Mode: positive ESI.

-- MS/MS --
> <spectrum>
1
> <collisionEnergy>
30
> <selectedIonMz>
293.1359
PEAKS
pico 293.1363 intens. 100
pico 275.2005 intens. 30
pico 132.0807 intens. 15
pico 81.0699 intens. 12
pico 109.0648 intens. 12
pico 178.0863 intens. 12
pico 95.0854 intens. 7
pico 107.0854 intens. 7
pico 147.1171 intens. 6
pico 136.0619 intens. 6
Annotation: Ion formula probably C14H22NaO5+. The spectrum may be mixed. Eluted at 207 s.
Peaks:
  81.0699 C6H9+
  95.0854 C7H11+
  107.0854 C8H11+
  109.0648 C7H9O+
  147.1171 C11H15+
  293.1363 C14H22NaO5+ precursor

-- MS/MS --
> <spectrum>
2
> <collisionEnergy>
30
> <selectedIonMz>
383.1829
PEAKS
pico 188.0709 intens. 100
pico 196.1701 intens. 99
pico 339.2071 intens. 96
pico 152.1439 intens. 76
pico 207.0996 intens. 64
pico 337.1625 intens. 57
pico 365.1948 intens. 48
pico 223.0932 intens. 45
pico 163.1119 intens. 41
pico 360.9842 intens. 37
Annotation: Ion formula C18H32KO6+; adduct and structure open. Another ion of the same compound would help confirm this. The spectrum may be mixed. Eluted at 207 s.

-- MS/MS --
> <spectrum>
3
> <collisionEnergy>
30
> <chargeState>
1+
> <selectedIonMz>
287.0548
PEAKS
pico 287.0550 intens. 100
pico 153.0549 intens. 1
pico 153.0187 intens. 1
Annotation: Ion formula C15H11O6+; adduct and structure open. Eluted at 208 s.

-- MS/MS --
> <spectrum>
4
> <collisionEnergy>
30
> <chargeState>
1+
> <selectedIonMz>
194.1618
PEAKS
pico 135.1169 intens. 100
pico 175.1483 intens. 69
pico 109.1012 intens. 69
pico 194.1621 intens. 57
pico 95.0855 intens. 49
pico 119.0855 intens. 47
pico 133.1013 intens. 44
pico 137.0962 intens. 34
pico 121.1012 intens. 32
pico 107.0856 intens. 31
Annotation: Ion formula C13H21O+; adduct and structure open. What was isolated is the M+1 isotope of that ion. Eluted at 208 s.

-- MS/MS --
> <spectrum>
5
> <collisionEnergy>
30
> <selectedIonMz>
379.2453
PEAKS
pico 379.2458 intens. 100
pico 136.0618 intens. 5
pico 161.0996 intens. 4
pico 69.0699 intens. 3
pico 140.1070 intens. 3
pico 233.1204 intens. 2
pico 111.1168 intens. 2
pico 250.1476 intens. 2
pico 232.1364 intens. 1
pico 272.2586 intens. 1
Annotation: By mass alone: 140.1070 C8H14NO+, 136.0618 C5H6N5+, 111.1168 C8H15+, 69.0699 C5H9+. Formula: undetermined. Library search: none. Eluted at 208 s.

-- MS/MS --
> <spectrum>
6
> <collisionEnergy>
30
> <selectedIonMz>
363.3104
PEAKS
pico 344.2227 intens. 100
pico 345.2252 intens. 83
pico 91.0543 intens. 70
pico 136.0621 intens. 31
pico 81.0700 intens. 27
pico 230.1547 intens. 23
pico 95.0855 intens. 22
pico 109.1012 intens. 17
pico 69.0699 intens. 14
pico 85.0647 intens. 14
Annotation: Ion formula probably C20H43O5+. This spectrum alone may not be enough to confirm it. The spectrum may be mixed. Eluted at 208 s.

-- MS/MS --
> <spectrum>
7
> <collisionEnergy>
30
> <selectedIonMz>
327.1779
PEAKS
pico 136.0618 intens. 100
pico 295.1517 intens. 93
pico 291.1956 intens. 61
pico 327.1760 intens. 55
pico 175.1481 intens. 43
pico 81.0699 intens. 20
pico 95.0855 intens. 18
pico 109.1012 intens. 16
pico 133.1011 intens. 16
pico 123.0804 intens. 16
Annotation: Precursor loses CH4O to 295.1517. By mass alone: 136.0618 C5H6N5+, 133.1011 C10H13+, 123.0804 C8H11O+, 109.1012 C8H13+, 95.0855 C7H11+, 81.0699 C6H9+. Formula: undetermined. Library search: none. The spectrum may be mixed. Eluted at 208 s.

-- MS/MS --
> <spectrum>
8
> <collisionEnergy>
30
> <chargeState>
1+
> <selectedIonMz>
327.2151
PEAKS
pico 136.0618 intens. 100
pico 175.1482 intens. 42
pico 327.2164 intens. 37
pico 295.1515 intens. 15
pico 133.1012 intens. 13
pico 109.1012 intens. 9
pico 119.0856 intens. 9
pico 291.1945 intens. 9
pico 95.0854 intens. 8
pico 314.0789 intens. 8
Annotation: Ion formula C18H31O5+; adduct and structure open. This scan alone may not settle the call. Some main peaks are unassigned, so the spectrum may be mixed. Eluted at 209 s.

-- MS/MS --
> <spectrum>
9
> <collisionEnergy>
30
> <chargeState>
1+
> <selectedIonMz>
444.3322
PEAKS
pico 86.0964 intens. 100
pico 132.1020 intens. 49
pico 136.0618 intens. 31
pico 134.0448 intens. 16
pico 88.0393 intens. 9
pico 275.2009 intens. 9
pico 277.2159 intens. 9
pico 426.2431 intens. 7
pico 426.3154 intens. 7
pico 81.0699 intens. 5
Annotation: Ion C24H46NO6+, likely [M+H]+ of C24H45NO6; structure open. Class: Carboxylic acids and derivatives. Eluted at 209 s.
Peaks:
  81.0699 C6H9+
  86.0964 C5H12N+
  88.0393 C3H6NO2+
  132.1020 C6H14NO2+
  134.0448 C4H8NO4+

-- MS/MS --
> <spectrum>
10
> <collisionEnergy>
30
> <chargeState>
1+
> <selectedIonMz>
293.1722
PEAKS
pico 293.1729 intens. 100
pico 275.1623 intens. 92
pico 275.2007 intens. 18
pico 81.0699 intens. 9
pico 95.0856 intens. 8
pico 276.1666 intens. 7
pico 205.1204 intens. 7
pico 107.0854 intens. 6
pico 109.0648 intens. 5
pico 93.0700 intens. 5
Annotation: Ion C15H26NaO4+, likely [M+Na]+ of C15H26O4; structure open. This scan alone may not settle the call. Eluted at 210 s.
Peaks:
  81.0699 C6H9+
  93.0700 C7H9+
  95.0856 C7H11+
  107.0854 C8H11+
  109.0648 C7H9O+
  205.1204 C11H18NaO2+
  275.1623 C15H24NaO3+
  293.1729 C15H26NaO4+ precursor

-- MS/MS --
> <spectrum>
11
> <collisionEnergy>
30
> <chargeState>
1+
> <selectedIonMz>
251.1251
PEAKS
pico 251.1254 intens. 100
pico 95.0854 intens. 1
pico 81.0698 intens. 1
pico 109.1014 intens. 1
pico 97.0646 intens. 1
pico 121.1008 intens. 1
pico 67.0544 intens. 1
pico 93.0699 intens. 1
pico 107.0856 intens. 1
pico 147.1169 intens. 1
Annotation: Probably FA 12:2;O2, C12H20O4, as [M+Na]+. Another ion of the same compound would help confirm this. Eluted at 210 s.
Peaks:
  67.0544 C5H7+
  81.0698 C6H9+
  93.0699 C7H9+
  95.0854 C7H11+
  97.0646 C6H9O+
  107.0856 C8H11+
  109.1014 C8H13+
  121.1008 C9H13+
  147.1169 C11H15+
  251.1254 C12H20NaO4+ precursor

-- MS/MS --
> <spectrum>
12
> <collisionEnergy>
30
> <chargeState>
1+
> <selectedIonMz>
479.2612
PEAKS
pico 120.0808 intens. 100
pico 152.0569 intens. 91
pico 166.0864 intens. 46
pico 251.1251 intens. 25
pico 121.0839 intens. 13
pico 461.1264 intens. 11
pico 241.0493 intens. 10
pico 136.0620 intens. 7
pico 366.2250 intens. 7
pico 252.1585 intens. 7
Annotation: By mass alone: 166.0864 C9H12NO2+, 136.0620 C5H6N5+, 120.0808 C8H10N+. Candidate ion formulas, none certain: C22H35N6O6+ (score 0.17, explains 81%). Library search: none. Eluted at 210 s.

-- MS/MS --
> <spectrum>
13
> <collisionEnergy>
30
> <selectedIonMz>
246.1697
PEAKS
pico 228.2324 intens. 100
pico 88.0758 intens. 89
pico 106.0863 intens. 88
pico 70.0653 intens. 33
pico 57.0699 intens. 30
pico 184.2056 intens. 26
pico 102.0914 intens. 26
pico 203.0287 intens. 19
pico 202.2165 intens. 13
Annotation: Ion formula C12H24NO4+; adduct and structure open. Another ion of the same compound would help confirm this. The spectrum may be mixed. Eluted at 210 s.
Peaks:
  57.0699 C4H9+

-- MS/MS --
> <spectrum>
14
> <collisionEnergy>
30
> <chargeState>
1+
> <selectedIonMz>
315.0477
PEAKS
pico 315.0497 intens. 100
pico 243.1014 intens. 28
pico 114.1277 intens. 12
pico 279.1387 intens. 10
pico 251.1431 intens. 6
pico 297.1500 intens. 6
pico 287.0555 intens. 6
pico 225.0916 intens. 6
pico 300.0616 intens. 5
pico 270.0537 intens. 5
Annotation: By mass alone: 114.1277 C7H16N+. Formula: undetermined. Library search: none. Eluted at 211 s.

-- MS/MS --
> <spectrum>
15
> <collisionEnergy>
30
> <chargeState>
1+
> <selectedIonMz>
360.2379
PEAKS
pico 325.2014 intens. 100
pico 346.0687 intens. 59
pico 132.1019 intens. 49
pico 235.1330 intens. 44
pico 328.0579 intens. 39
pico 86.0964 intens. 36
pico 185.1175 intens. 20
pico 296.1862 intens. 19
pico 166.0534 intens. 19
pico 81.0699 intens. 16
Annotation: Ion formula probably C18H34NO6+. Eluted at 211 s.
Peaks:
  81.0699 C6H9+
  185.1175 C10H17O3+
  296.1862 C16H26NO4+
  325.2014 C18H29O5+

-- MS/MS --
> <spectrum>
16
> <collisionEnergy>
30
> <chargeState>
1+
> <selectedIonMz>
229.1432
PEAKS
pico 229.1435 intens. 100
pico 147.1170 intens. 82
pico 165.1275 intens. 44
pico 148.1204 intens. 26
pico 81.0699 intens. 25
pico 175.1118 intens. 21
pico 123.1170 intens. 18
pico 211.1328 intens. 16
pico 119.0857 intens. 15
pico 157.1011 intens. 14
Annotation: Probably FA 12:2;O2, C12H20O4, as [M+H]+. Eluted at 211 s.
Peaks:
  81.0699 C6H9+
  119.0857 C9H11+
  123.1170 C9H15+
  147.1170 C11H15+
  157.1011 C12H13+
  165.1275 C11H17O+
  175.1118 C12H15O+
  211.1328 C12H19O3+
  229.1435 C12H21O4+ precursor

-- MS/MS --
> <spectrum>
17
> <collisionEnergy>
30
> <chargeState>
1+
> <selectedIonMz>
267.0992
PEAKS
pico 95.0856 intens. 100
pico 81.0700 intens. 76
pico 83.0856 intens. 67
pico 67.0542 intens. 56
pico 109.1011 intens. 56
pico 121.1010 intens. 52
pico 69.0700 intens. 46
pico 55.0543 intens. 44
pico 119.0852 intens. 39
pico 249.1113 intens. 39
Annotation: By mass alone: 121.1010 C9H13+, 119.0852 C9H11+, 109.1011 C8H13+, 95.0856 C7H11+, 83.0856 C6H11+, 81.0700 C6H9+, 69.0700 C5H9+, 67.0542 C5H7+, 55.0543 C4H7+. Formula: undetermined. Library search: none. Eluted at 212 s.

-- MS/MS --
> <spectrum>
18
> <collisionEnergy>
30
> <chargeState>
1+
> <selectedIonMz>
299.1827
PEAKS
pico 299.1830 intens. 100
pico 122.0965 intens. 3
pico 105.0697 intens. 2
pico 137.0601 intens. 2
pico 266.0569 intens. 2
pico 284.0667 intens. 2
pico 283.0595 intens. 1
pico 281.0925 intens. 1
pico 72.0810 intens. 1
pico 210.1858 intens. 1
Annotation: Ion formula C14H28NaO5+; adduct and structure open. Another ion of the same compound would help confirm this. Eluted at 212 s.

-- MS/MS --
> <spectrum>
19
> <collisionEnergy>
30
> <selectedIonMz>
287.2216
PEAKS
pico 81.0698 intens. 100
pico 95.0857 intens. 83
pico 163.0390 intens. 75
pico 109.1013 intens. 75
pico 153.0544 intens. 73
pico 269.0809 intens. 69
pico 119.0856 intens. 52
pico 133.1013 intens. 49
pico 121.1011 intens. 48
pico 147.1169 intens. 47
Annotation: Ion C16H31O4+, likely [M+H]+ of C16H30O4; structure open. The spectrum may be mixed. Eluted at 212 s.
Peaks:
  81.0698 C6H9+
  95.0857 C7H11+
  109.1013 C8H13+
  119.0856 C9H11+
  121.1011 C9H13+
  133.1013 C10H13+
  147.1169 C11H15+

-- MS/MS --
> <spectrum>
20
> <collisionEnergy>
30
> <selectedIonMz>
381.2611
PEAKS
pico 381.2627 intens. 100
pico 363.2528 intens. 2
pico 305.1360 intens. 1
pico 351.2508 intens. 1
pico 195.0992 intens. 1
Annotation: Ion formula probably C20H38NaO5+. Eluted at 213 s.

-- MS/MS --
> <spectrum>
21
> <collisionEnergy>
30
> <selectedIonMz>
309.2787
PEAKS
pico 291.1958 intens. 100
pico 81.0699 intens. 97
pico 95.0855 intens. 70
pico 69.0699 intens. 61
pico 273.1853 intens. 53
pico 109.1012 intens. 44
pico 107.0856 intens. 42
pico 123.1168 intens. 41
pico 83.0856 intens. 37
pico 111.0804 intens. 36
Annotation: Ion formula C20H37O2+; adduct and structure open. The spectrum may be mixed. Eluted at 214 s.
Peaks:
  69.0699 C5H9+
  81.0699 C6H9+
  83.0856 C6H11+
  95.0855 C7H11+
  107.0856 C8H11+
  109.1012 C8H13+
  111.0804 C7H11O+
  123.1168 C9H15+

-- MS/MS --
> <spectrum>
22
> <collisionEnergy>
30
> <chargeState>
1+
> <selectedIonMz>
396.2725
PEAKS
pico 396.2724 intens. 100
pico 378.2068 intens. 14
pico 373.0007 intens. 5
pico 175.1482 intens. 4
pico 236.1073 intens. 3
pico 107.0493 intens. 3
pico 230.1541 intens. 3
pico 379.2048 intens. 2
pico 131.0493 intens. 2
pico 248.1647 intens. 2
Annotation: By mass alone: 107.0493 C7H7O+. Formula: undetermined. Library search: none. Eluted at 214 s.

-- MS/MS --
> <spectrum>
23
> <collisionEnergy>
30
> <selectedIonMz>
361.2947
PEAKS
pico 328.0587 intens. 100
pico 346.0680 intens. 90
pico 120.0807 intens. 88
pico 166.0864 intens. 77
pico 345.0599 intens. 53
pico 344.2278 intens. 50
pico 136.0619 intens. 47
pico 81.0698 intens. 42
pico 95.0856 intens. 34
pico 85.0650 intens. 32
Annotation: By mass alone: 136.0619 C5H6N5+, 120.0807 C8H10N+, 95.0856 C7H11+, 85.0650 C5H9O+, 81.0698 C6H9+. Formula: undetermined. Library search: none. Eluted at 214 s.

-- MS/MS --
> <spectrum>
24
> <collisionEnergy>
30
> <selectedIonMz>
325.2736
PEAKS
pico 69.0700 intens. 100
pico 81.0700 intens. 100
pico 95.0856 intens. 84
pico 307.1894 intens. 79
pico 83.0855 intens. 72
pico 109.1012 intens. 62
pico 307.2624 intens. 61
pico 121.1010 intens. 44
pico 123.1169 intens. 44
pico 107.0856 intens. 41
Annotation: Precursor loses H2O to 307.2624. By mass alone: 123.1169 C9H15+, 121.1010 C9H13+, 109.1012 C8H13+, 107.0856 C8H11+, 95.0856 C7H11+, 83.0855 C6H11+, 81.0700 C6H9+, 69.0700 C5H9+. Formula: undetermined. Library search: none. The spectrum may be mixed. Eluted at 215 s.

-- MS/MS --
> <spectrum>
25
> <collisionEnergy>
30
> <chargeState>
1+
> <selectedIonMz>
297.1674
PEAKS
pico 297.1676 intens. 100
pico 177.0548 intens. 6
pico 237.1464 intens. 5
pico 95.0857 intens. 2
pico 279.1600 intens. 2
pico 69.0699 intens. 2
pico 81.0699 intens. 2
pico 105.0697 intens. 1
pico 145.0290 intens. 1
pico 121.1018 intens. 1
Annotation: Ion formula C14H26NaO5+; adduct and structure open. Another ion of the same compound would help confirm this. Eluted at 217 s.
Peaks:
  69.0699 C5H9+
  81.0699 C6H9+
  95.0857 C7H11+
  105.0697 C8H9+
  121.1018 C9H13+
  237.1464 C12H22NaO3+
  297.1676 C14H26NaO5+ precursor

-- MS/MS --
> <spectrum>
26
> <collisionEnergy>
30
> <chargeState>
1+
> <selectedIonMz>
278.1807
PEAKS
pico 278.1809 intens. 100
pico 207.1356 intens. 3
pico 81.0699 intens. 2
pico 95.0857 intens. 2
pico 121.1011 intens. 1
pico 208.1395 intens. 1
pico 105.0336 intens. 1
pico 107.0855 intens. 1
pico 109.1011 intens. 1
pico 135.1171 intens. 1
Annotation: Ion formula probably C15H26NaO3+. What was isolated is the M+1 isotope of that ion. Eluted at 217 s.

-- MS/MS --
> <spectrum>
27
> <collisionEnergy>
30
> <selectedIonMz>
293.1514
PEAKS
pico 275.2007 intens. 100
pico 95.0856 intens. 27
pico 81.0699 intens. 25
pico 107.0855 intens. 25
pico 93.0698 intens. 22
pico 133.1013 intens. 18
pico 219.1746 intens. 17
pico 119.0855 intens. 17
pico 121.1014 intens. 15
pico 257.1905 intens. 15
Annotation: By mass alone: 133.1013 C10H13+, 121.1014 C9H13+, 119.0855 C9H11+, 107.0855 C8H11+, 95.0856 C7H11+, 93.0698 C7H9+, 81.0699 C6H9+. Formula: undetermined. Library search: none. The spectrum may be mixed. Eluted at 218 s.

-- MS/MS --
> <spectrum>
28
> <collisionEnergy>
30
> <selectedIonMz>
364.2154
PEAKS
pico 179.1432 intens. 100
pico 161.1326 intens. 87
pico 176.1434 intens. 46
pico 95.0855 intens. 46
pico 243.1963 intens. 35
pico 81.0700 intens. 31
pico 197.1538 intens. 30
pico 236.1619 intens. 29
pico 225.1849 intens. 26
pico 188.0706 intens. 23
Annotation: Ion formula probably C17H34NO5S+. The spectrum may be mixed. Eluted at 218 s.
Peaks:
  81.0700 C6H9+
  95.0855 C7H11+
  161.1326 C12H17+
  176.1434 C12H18N+
  179.1432 C12H19O+
  197.1538 C12H21O2+
  225.1849 C14H25O2+
  243.1963 C14H27O3+

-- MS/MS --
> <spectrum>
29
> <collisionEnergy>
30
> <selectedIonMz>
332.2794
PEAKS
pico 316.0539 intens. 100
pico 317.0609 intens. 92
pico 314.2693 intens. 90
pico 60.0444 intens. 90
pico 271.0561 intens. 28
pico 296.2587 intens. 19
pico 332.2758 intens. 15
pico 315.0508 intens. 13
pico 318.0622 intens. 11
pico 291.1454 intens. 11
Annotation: Ion C18H38NO4+, likely [M+H]+ of C18H37NO4; structure open. The spectrum may be mixed. Eluted at 218 s.

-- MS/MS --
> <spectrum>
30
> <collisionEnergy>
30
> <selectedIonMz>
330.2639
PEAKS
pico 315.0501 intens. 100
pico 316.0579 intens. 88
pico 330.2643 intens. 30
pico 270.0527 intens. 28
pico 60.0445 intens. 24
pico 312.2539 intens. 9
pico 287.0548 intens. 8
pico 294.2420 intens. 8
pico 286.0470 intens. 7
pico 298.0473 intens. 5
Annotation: Ion formula probably C18H36NO4+. Some main peaks are unassigned, so the spectrum may be mixed. Eluted at 219 s.

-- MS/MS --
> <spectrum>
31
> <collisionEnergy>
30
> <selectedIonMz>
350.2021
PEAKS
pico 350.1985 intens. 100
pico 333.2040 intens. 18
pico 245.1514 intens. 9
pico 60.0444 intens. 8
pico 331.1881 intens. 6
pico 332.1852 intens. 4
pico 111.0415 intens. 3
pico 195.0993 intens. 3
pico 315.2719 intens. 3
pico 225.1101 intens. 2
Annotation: By mass alone: 60.0444 C2H6NO+. Formula: undetermined. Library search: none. Eluted at 219 s.

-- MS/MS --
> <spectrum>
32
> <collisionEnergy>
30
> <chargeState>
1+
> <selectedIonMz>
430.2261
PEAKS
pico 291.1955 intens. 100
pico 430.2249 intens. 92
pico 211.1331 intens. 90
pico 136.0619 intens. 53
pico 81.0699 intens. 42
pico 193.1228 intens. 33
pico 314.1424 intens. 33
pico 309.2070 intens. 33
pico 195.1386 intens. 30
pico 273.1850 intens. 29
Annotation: By mass alone: 136.0619 C5H6N5+, 81.0699 C6H9+. Formula: undetermined. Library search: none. Eluted at 219 s.

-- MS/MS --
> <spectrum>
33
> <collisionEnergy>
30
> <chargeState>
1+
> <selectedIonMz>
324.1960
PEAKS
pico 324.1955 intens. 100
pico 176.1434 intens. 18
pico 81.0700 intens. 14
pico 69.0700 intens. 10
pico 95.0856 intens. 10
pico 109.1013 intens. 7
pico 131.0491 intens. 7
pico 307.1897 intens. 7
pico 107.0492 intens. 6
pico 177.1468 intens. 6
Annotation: By mass alone: 109.1013 C8H13+, 107.0492 C7H7O+, 95.0856 C7H11+, 81.0700 C6H9+, 69.0700 C5H9+. Formula: undetermined. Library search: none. Eluted at 220 s.

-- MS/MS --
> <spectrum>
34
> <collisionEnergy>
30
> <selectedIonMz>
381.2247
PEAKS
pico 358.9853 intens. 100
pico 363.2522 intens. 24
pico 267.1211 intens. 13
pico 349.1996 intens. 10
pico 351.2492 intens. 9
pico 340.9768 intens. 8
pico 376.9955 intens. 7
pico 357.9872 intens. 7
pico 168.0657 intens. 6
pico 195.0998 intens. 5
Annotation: By mass alone: 168.0657 C8H10NO3+. Formula: undetermined. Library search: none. The spectrum may be mixed. Eluted at 220 s.

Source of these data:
Organism: Medicago sativa (alfalfa silage)
Instrument: Thermo Orbitrap Exploris 120
Study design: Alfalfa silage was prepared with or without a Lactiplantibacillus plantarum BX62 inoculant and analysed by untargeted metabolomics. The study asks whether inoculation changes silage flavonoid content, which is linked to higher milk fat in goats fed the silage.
Run details: material: alfalfa silage; treatment: Lactiplantibacillus plantarum BX62 inoculation; method: positive mode; chromatography: Reversed phase; Phenomenex Kinetex HILIC (50 x 2.1 mm, 2.6 μm); sample source: BX62 Silage
Project: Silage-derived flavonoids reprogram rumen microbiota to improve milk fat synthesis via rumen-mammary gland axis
